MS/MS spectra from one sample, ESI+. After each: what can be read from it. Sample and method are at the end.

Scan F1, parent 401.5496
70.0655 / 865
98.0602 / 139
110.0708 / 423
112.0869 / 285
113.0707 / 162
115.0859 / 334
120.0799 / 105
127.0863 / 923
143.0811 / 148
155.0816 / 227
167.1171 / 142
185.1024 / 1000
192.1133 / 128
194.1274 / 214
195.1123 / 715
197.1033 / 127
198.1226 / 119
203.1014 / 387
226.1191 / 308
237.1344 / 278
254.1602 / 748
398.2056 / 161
By mass alone: 155.0816 C7H11N2O2+, 115.0859 C5H11N2O+, 113.0707 C5H9N2O+, 110.0708 C5H8N3+, 70.0655 C4H8N+. Commonly read as 110.0708 (histidine immonium), 70.0655 (proline immonium), though other structures fit. Retention time: 2.6 min.

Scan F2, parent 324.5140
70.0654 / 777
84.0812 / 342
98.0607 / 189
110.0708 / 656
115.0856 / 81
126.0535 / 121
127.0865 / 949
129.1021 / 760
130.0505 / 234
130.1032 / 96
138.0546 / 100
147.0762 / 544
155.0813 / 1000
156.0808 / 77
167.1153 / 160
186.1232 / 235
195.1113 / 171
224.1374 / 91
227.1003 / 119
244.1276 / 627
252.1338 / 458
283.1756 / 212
By mass alone: 115.0856 C5H11N2O+, 110.0708 C5H8N3+, 98.0607 C5H8NO+, 84.0812 C5H10N+, 70.0654 C4H8N+. Commonly read as 110.0708 (histidine immonium), 84.0812 (lysine or pipecolate immonium), 70.0654 (proline immonium), though other structures fit. Retention time: 2.6 min.

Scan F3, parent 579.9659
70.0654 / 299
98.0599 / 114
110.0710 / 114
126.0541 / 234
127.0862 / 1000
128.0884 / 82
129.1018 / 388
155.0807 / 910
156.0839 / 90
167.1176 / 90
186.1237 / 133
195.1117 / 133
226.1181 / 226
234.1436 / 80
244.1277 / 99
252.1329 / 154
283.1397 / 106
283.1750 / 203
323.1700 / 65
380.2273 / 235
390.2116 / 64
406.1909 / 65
By mass alone: 110.0710 C5H8N3+, 70.0654 C4H8N+. Commonly read as 70.0654 (proline immonium), though other structures fit. Retention time: 2.6 min.

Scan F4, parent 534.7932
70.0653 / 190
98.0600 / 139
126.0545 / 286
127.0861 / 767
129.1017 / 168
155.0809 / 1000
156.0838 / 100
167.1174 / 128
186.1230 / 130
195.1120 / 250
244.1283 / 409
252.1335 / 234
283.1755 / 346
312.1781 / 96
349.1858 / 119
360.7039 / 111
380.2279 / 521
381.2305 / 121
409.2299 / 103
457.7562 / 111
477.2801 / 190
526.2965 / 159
By mass alone: 70.0653 C4H8N+. Commonly read as 70.0653 (proline immonium), though other structures fit. Retention time: 2.6 min.

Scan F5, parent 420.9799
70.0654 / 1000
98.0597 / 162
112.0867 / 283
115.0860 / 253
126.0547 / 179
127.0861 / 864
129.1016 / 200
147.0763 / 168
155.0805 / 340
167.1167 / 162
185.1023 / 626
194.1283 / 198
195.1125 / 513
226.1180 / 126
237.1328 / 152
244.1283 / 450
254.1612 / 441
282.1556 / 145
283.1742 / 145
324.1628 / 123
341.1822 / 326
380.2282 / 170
By mass alone: 147.0763 C5H11N2O3+, 115.0860 C5H11N2O+, 112.0867 C5H10N3+, 70.0654 C4H8N+. Commonly read as 70.0654 (proline immonium), though other structures fit. Retention time: 2.6 min.

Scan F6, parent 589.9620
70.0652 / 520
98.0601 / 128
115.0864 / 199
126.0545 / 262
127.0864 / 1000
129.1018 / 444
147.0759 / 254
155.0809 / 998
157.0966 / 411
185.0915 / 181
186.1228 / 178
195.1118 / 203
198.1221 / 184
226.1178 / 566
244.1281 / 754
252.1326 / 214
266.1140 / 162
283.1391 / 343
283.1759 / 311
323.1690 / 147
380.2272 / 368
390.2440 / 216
By mass alone: 147.0759 C5H11N2O3+, 115.0864 C5H11N2O+, 70.0652 C4H8N+. Commonly read as 70.0652 (proline immonium), though other structures fit. Retention time: 2.7 min.

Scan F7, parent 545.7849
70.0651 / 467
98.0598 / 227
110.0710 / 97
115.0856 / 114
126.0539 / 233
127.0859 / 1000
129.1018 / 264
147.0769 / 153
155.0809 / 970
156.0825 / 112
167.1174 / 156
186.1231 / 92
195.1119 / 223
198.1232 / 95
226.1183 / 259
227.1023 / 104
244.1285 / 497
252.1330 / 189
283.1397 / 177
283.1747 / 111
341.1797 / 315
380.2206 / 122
By mass alone: 110.0710 C5H8N3+, 70.0651 C4H8N+. Commonly read as 70.0651 (proline immonium), though other structures fit. Retention time: 2.7 min.

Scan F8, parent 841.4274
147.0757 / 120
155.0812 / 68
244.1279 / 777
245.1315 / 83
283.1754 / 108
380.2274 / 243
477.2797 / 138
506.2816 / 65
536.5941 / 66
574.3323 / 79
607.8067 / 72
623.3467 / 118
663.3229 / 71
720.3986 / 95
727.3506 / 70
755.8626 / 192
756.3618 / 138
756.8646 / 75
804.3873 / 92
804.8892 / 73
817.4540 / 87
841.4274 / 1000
By mass alone: 147.0757 C5H11N2O3+. Retention time: 2.7 min.

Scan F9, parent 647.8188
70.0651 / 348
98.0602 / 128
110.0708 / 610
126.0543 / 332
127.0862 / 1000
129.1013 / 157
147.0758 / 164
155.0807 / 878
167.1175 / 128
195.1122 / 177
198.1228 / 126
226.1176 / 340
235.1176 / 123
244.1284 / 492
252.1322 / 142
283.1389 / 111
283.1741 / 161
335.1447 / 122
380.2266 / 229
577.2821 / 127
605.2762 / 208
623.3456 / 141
By mass alone: 147.0758 C5H11N2O3+, 110.0708 C5H8N3+, 98.0602 C5H8NO+, 70.0651 C4H8N+. Commonly read as 110.0708 (histidine immonium), 70.0651 (proline immonium), though other structures fit. Retention time: 2.7 min.

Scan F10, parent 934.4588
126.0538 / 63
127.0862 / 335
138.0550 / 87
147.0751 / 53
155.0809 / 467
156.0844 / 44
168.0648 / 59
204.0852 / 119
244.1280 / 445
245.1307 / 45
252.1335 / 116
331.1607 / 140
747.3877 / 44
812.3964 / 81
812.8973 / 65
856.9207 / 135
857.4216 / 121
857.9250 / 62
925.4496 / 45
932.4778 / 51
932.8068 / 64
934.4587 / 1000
By mass alone: 138.0550 C7H8NO2+. Retention time: 2.7 min.

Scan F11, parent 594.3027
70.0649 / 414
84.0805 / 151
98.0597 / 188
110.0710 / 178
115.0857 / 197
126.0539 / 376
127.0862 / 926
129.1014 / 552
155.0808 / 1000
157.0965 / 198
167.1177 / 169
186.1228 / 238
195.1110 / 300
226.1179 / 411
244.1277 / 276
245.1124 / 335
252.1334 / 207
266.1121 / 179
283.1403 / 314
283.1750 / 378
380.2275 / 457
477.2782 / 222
By mass alone: 115.0857 C5H11N2O+, 110.0710 C5H8N3+, 84.0805 C5H10N+, 70.0649 C4H8N+. Commonly read as 110.0710 (histidine immonium), 84.0805 (lysine or pipecolate immonium), 70.0649 (proline immonium), though other structures fit. Retention time: 2.7 min.

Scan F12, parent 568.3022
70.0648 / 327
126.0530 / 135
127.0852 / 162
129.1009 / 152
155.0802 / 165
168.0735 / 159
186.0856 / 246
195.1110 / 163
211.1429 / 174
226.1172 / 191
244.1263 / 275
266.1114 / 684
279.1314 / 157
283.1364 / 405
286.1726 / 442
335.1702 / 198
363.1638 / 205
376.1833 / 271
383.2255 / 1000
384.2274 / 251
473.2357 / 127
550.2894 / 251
By mass alone: 70.0648 C4H8N+. Commonly read as 70.0648 (proline immonium), though other structures fit. Retention time: 2.9 min.

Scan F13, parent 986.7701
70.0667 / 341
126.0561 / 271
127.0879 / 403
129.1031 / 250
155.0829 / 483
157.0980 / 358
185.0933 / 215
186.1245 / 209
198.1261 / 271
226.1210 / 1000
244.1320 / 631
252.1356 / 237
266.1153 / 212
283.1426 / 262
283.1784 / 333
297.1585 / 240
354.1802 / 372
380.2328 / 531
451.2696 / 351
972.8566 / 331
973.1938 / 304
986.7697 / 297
No annotation. Retention time: 3.0 min.

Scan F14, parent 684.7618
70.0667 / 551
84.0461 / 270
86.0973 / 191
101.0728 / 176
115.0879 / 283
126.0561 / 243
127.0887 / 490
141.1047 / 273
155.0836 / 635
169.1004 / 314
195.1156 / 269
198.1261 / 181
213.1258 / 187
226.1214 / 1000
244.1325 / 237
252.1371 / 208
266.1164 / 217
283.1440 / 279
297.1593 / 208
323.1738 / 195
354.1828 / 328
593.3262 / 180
By mass alone: 169.1004 C13H13+, 86.0973 C5H12N+. Commonly read as 86.0973 (leucine or isoleucine immonium), though other structures fit. Retention time: 3.1 min.

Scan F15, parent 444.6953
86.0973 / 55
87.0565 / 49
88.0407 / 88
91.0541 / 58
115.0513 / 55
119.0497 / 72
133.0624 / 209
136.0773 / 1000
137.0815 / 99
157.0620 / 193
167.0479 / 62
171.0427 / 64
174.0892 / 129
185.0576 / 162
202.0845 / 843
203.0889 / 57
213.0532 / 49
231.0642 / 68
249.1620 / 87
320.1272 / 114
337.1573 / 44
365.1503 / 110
By mass alone: 91.0541 C7H7+, 86.0973 C5H12N+. Retention time: 3.1 min.

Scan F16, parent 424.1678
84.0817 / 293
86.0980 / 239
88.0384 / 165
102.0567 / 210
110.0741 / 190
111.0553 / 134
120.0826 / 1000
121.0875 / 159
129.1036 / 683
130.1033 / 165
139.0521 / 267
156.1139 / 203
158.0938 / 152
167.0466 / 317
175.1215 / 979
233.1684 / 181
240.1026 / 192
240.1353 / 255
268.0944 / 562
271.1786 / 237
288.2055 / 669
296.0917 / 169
By mass alone: 111.0553 C5H7N2O+, 88.0384 C3H6NO2+, 84.0817 C5H10N+. Commonly read as 84.0817 (lysine or pipecolate immonium), though other structures fit. Retention time: 3.2 min.

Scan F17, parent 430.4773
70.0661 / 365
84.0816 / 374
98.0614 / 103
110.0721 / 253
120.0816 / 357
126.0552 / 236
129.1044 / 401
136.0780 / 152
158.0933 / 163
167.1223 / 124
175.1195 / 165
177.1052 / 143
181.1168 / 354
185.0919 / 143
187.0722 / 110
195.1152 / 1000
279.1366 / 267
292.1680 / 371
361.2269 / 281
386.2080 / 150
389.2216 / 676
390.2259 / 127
By mass alone: 126.0552 C6H8NO2+, 120.0816 C8H10N+, 84.0816 C5H10N+. Commonly read as 120.0816 (phenylalanine immonium), 84.0816 (lysine or pipecolate immonium), though other structures fit. Retention time: 3.2 min.

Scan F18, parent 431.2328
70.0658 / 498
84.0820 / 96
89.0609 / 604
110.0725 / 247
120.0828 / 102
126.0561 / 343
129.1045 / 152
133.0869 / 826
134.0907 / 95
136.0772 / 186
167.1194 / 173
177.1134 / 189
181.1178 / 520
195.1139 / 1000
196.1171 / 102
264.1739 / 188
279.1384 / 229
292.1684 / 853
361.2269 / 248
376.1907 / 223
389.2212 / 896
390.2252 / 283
Neutral losses: C2H2O to 389.2212. By mass alone: 70.0658 C4H8N+. Commonly read as 70.0658 (proline immonium), though other structures fit. Retention time: 3.2 min.

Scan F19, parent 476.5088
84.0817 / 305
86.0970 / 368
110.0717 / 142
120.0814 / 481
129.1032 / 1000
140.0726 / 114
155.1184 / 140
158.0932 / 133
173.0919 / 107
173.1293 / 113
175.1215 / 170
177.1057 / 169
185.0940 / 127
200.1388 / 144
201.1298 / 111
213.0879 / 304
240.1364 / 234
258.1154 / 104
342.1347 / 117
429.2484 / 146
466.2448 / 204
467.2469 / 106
By mass alone: 173.0919 C7H13N2O3+, 155.1184 C8H15N2O+, 120.0814 C8H10N+, 86.0970 C5H12N+, 84.0817 C5H10N+. Commonly read as 120.0814 (phenylalanine immonium), 86.0970 (leucine or isoleucine immonium), 84.0817 (lysine or pipecolate immonium), though other structures fit. Retention time: 3.3 min.

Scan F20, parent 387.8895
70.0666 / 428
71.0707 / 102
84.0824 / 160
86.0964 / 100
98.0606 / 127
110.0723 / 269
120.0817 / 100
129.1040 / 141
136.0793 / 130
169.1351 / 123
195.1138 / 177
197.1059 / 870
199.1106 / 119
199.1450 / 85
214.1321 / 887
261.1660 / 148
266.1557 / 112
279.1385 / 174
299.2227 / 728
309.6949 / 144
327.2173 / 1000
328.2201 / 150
By mass alone: 120.0817 C8H10N+, 98.0606 C5H8NO+, 86.0964 C5H12N+. Retention time: 3.3 min.

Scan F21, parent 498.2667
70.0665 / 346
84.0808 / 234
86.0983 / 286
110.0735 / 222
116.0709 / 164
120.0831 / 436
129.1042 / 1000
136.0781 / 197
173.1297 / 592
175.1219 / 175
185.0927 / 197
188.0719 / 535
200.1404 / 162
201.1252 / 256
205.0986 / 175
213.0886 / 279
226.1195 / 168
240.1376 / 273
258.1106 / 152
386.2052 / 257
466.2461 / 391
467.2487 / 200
By mass alone: 116.0709 C5H10NO2+, 84.0808 C5H10N+. Commonly read as 84.0808 (lysine or pipecolate immonium), though other structures fit. Retention time: 3.3 min.

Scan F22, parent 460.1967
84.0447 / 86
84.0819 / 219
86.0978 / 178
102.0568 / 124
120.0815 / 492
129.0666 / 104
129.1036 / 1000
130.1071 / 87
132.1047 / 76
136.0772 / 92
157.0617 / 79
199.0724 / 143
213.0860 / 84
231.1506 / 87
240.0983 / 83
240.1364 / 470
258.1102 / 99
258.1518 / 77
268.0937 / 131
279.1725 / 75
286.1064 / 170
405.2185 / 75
By mass alone: 120.0815 C8H10N+, 84.0447 C4H6NO+. Commonly read as 120.0815 (phenylalanine immonium), though other structures fit. Retention time: 3.4 min.

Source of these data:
Organism: Homo sapiens
Instrument: maXis
This injection: time: time point 3; material: saliva; extract: methanol
Project: SEED - Saliva Metabolomics
Tags: SEED, Saliva
